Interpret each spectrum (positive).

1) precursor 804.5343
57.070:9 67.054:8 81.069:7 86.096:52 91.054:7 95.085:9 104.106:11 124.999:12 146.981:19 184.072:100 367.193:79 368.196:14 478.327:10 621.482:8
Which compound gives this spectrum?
Tentative composition C42H79NO11P+. Likely class: Glycerophospholipids. (p = 0.58). tR 17.4 min.
Peak formulas, by exact mass: 478.327: C24H49NO6P+; 184.072: C5H15NO4P+; 124.999: C2H6O4P+; 104.106: C5H14NO+; 95.085: C7H11+; 91.054: C7H7+; 86.096: C5H12N+; 81.069: C6H9+; 67.054: C5H7+; 57.070: C4H9+

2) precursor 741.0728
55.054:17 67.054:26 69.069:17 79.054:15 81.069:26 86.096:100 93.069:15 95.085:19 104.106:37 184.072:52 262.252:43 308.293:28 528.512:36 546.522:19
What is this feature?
Low-mass fragments fit 104.106 C5H14NO+, 95.085 C7H11+, 93.069 C7H9+, 86.096 C5H12N+, 81.069 C6H9+, 79.054 C6H7+, 69.069 C5H9+, 67.054 C5H7+, 55.054 C4H7+. tR 17.2 min.

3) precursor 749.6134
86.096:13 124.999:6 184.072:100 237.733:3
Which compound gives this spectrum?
Tentatively the lipid PC O-33:1 (C41H82NO7P, [M+NH4]+). (p = 0.68). tR 17.3 min.
Peak formulas, by exact mass: 184.072: C5H15NO4P+; 124.999: C2H6O4P+; 86.096: C5H12N+

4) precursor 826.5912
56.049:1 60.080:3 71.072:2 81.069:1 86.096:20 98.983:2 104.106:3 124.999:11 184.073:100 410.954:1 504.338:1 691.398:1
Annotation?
C46H85NO9P+; most likely C46H84NO9P as [M+H]+. No structure assigned. Likely class: Glycerophospholipids. (p = 0.87). tR 17.0 min.
Peak formulas, by exact mass: 184.073: C5H15NO4P+; 124.999: C2H6O4P+; 86.096: C5H12N+

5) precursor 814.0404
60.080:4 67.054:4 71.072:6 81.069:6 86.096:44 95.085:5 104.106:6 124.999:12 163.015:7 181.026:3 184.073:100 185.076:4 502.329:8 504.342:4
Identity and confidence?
Low-mass fragments fit 104.106 C5H14NO+, 86.096 C5H12N+, 81.069 C6H9+. tR 17.0 min.

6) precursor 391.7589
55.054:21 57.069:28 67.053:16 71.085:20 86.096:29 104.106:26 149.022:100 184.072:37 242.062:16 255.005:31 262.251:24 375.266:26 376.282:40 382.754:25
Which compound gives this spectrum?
Low-mass fragments fit 104.106 C5H14NO+, 86.096 C5H12N+, 71.085 C5H11+, 67.053 C5H7+, 57.069 C4H9+, 55.054 C4H7+. tR 17.2 min.

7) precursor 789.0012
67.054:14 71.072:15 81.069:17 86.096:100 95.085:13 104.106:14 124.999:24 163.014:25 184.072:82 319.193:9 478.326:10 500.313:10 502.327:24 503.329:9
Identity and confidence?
Low-mass fragments fit 104.106 C5H14NO+, 95.085 C7H11+, 86.096 C5H12N+, 81.069 C6H9+, 67.054 C5H7+. tR 17.0 min.

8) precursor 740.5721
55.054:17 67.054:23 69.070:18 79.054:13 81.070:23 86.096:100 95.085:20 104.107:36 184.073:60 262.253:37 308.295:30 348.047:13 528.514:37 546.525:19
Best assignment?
Low-mass fragments fit 104.107 C5H14NO+, 95.085 C7H11+, 86.096 C5H12N+, 81.070 C6H9+, 79.054 C6H7+, 69.070 C5H9+, 67.054 C5H7+, 55.054 C4H7+. tR 17.2 min.

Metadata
Organism: Homo sapiens
Acquired on: Orbitrap Fusion Lumos
Study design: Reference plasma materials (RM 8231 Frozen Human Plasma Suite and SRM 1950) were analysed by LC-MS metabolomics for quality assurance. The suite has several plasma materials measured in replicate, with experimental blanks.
Material: plasma (NIST RM 8231 suite)
Group: suite 1 material B
Method: C18 HSS T3, positive mode
Extract: cold ethanol protein precipitation
Title: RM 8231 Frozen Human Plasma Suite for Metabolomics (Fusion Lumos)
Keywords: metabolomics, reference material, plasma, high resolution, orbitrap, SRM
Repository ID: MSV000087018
